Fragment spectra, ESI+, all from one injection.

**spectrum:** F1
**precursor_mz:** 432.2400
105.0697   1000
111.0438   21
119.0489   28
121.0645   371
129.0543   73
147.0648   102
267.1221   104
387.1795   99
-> Best ion formula, uncertain: C24H34NO6+. A better scan would help confirm this. Retention time: 8.0 min.
Fragment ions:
  105.0697 C8H9+
  121.0645 C8H9O+
  129.0543 C6H9O3+
  147.0648 C6H11O4+
  267.1221 C14H19O5+
  387.1795 C22H27O6+ (C2H7N lost)

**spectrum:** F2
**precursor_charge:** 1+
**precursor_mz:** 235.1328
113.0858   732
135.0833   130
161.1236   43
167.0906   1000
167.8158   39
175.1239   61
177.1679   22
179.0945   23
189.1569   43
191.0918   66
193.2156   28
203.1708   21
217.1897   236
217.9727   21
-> Composition C14H19O3+; not identified further. A better scan would help confirm this. Much of the strong signal is not assigned to this ion. Retention time: 7.7 min.

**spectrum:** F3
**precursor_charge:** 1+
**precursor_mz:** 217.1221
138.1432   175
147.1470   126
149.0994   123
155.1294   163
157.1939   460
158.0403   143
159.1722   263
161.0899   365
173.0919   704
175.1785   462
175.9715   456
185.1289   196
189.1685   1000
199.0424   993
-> Best ion formula, uncertain: C14H17O2+. Another ion of the same compound would help confirm this. Much of the strong signal is not assigned to this ion. Retention time: 8.2 min.

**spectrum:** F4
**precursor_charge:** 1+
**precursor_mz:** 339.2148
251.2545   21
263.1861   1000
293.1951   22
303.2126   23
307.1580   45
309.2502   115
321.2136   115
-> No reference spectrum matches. Candidate ion formulas, none certain: C19H31O5+ (35% of fragment height). Retention time: 7.6 min.

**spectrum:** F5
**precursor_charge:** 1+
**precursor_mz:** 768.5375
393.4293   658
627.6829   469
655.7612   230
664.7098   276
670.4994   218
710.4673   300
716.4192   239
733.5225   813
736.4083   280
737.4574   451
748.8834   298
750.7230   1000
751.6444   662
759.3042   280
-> Best ion formula, uncertain: C46H74NO8+. Much of the strong signal is not assigned to this ion. Retention time: 7.8 min.

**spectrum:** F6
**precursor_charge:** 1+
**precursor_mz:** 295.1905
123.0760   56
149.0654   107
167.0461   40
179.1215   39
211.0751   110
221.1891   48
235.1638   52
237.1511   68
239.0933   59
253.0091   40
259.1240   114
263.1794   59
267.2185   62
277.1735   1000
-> Composition C17H27O4+; not identified further. A better scan would help confirm this. Much of the strong signal is not assigned to this ion. Retention time: 7.3 min.

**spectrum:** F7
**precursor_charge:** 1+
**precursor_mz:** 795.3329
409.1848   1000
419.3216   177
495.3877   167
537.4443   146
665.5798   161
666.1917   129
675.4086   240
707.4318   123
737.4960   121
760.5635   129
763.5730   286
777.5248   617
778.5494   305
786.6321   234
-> Best ion formula, uncertain: C44H52NaO12+. Another ion of the same compound would help confirm this. Retention time: 8.2 min.

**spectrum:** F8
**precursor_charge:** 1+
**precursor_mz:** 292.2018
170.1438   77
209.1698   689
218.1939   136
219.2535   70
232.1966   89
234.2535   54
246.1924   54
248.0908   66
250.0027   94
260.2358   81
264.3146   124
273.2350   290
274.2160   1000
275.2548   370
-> Best ion formula, uncertain: C16H26N3O2+. A better scan would help confirm this. Retention time: 7.8 min.

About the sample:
Organism or sample type: Homo sapiens
MS platform: LTQ Orbitrap Velos
Material: primary lung fibroblasts
Time: 12 h
Treatment: mock infection (control)
Method: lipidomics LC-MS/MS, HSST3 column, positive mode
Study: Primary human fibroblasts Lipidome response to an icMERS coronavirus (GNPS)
